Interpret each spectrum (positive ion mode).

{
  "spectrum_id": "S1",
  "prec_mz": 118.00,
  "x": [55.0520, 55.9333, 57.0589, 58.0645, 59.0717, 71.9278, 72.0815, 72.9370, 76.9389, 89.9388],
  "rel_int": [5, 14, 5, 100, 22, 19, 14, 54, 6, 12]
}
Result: Reads as inorganic or metal-containing ion. (p = 0.80). Retention time: 120 s.

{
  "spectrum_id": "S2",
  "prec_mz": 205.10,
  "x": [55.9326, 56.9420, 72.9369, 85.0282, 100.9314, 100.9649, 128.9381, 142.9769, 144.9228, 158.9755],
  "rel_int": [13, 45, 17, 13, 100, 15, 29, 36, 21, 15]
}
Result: Reads as inorganic or metal-containing ion. (p = 0.80). Retention time: 120 s.

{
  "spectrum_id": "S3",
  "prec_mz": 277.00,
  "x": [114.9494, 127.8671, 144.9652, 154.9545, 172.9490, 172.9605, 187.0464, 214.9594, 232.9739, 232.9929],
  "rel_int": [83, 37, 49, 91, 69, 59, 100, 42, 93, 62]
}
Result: Reads as inorganic or metal-containing ion. A better scan would help confirm this. (p = 0.78) The spectrum may be mixed. Retention time: 121 s.

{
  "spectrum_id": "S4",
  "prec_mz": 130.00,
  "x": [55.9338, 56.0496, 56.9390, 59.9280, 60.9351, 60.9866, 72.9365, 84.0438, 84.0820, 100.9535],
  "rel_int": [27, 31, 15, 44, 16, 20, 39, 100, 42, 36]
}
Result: Reads as inorganic or metal-containing ion. (p = 0.80). Retention time: 121 s.

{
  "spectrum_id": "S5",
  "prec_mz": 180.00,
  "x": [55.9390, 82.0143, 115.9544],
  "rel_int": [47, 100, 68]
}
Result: Reads as inorganic or metal-containing ion. A better scan would help confirm this. (p = 0.78). Retention time: 121 s.

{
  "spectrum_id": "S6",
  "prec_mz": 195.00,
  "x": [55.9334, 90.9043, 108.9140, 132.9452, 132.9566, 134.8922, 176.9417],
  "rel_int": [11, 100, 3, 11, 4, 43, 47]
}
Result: Reads as inorganic or metal-containing ion. (p = 0.80). Retention time: 121 s.

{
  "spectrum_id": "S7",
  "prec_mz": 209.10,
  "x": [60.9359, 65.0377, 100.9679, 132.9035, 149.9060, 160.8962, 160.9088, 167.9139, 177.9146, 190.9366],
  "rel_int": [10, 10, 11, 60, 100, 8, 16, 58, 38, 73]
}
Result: Reads as inorganic or metal-containing ion. (p = 0.80). Retention time: 121 s.

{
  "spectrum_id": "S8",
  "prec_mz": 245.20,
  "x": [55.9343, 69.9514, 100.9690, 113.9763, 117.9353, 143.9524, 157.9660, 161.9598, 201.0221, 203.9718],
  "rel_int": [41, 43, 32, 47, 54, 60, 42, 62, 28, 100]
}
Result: Reads as inorganic or metal-containing ion. (p = 0.80). Retention time: 121 s.

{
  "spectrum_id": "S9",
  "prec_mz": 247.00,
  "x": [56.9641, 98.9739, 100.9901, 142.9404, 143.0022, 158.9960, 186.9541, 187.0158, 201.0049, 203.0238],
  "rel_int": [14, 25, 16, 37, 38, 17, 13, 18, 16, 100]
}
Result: Reads as inorganic or metal-containing ion. A better scan would help confirm this. (p = 0.78). Retention time: 121 s.

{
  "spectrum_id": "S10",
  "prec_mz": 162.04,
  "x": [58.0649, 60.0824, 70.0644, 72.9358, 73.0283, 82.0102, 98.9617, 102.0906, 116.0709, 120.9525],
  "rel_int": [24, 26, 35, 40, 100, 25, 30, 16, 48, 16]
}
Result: No annotation. Retention time: 121 s.

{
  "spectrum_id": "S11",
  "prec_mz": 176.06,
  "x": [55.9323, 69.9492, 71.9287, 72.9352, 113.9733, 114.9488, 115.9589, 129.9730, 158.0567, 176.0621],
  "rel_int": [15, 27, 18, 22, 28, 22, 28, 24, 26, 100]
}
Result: Reads as inorganic or metal-containing ion. A better scan would help confirm this. (p = 0.78) The spectrum may be mixed. Retention time: 122 s.

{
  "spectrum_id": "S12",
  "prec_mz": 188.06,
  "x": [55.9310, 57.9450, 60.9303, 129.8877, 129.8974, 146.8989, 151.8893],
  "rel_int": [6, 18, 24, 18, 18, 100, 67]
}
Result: Reads as inorganic or metal-containing ion. A better scan would help confirm this. (p = 0.78). Retention time: 122 s.

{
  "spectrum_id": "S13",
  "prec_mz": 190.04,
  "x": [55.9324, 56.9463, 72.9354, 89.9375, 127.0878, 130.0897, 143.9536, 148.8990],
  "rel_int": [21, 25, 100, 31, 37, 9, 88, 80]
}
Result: Reads as inorganic or metal-containing ion. A better scan would help confirm this. (p = 0.78). Retention time: 122 s.

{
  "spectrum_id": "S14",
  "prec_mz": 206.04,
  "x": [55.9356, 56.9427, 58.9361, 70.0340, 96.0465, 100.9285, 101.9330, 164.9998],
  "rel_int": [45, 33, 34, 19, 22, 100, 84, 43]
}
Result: Reads as inorganic or metal-containing ion. (p = 0.80). Retention time: 122 s.

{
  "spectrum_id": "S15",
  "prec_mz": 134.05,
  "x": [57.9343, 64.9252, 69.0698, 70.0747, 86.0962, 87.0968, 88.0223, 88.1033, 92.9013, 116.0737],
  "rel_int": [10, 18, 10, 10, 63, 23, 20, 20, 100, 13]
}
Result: Reads as inorganic or metal-containing ion. A better scan would help confirm this. (p = 0.78). Retention time: 122 s.

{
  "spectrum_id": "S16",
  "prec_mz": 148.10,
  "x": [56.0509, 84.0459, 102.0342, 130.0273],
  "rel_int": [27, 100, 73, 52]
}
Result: Reads as inorganic or metal-containing ion. A better scan would help confirm this. (p = 0.75). Retention time: 122 s.

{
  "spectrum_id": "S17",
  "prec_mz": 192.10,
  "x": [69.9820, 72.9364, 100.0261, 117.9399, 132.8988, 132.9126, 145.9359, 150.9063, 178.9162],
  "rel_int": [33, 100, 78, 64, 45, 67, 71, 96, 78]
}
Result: Reads as inorganic or metal-containing ion. A better scan would help confirm this. (p = 0.78). Retention time: 122 s.

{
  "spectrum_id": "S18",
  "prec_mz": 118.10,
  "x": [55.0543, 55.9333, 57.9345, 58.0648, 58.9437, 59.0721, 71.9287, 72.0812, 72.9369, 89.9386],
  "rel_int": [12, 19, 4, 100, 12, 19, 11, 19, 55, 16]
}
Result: Unassigned. Retention time: 122 s.

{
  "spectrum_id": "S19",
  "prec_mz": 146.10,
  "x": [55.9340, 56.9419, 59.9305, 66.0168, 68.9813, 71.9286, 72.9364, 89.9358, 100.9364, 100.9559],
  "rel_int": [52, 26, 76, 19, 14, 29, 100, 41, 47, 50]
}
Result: Reads as inorganic or metal-containing ion. (p = 0.80). Retention time: 122 s.

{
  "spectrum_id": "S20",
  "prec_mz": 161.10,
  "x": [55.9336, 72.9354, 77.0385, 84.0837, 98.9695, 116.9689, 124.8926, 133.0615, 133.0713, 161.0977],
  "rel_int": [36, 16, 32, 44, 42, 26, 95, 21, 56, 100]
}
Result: Reads as inorganic or metal-containing ion. A better scan would help confirm this. (p = 0.78). Retention time: 123 s.

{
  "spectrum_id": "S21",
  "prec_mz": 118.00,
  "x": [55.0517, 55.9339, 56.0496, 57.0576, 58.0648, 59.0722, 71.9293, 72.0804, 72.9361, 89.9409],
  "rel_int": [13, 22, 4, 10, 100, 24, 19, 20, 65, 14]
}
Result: Reads as inorganic or metal-containing ion. (p = 0.80). Retention time: 123 s.

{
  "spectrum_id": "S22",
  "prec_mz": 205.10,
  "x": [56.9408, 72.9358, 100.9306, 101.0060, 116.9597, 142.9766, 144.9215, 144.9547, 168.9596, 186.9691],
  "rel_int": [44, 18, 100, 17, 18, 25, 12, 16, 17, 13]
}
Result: Reads as inorganic or metal-containing ion. (p = 0.80). Retention time: 123 s.

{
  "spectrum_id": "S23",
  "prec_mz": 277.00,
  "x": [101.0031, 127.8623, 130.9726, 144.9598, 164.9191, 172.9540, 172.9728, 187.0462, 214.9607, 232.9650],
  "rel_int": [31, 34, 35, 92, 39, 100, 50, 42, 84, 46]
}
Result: Reads as inorganic or metal-containing ion. A better scan would help confirm this. (p = 0.78) The spectrum may be mixed. Retention time: 123 s.

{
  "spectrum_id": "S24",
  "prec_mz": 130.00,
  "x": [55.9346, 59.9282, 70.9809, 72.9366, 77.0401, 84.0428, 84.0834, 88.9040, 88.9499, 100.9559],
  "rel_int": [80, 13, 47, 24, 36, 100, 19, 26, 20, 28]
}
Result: Reads as inorganic or metal-containing ion. (p = 0.80). Retention time: 123 s.

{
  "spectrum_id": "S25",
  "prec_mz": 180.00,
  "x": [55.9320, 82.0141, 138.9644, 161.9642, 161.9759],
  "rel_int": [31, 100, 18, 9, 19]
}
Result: Reads as inorganic or metal-containing ion. A better scan would help confirm this. (p = 0.78). Retention time: 123 s.

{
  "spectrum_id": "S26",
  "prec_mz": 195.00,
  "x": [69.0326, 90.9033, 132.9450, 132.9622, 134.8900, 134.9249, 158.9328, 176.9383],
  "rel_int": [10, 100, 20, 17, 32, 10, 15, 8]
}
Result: Reads as inorganic or metal-containing ion. (p = 0.80). Retention time: 123 s.

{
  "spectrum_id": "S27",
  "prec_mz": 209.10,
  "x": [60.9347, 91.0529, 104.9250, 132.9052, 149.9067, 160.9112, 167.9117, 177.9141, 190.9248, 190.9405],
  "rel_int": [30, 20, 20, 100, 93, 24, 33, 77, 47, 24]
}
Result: Reads as inorganic or metal-containing ion. (p = 0.80). Retention time: 123 s.

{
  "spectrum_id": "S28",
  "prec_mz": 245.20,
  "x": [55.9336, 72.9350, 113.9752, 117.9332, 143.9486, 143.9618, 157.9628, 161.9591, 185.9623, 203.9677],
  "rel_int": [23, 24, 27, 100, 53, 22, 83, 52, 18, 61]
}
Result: Reads as inorganic or metal-containing ion. (p = 0.80). Retention time: 123 s.

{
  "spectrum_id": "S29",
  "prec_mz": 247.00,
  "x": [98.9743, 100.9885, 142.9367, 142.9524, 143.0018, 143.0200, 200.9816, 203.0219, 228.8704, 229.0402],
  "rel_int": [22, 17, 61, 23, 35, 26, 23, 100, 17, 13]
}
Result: Reads as inorganic or metal-containing ion. A better scan would help confirm this. (p = 0.78) The spectrum may be mixed. Retention time: 124 s.

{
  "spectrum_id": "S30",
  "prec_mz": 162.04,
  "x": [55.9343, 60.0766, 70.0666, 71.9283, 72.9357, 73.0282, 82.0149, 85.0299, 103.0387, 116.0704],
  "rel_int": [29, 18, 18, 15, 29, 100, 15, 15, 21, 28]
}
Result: Not annotated. Retention time: 124 s.

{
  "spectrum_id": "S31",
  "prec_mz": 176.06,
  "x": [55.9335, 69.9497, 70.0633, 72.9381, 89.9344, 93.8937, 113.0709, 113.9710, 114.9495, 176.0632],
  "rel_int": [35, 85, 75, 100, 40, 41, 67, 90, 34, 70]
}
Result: Reads as inorganic or metal-containing ion. A better scan would help confirm this. (p = 0.78). Retention time: 124 s.

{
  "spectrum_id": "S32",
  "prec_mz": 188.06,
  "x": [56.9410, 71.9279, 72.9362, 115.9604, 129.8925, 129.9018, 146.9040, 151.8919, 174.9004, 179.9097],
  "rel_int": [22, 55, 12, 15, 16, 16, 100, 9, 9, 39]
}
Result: Reads as inorganic or metal-containing ion. A better scan would help confirm this. (p = 0.78). Retention time: 124 s.

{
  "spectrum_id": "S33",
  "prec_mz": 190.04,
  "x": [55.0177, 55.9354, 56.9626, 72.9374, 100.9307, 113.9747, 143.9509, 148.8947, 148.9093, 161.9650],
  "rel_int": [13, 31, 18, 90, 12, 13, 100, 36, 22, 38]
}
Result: Reads as inorganic or metal-containing ion. A better scan would help confirm this. (p = 0.78). Retention time: 124 s.

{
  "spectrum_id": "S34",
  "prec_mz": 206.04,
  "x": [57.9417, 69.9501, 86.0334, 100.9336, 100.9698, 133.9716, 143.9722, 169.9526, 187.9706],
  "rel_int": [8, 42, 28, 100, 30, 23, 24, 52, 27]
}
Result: Reads as inorganic or metal-containing ion. A better scan would help confirm this. (p = 0.78). Retention time: 124 s.

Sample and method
Organism: Mus musculus
Mass spectrometer: ABI Sciex 5600 TripleTOF
Genotype: wild type
Treatment: untreated control
Material: serum
This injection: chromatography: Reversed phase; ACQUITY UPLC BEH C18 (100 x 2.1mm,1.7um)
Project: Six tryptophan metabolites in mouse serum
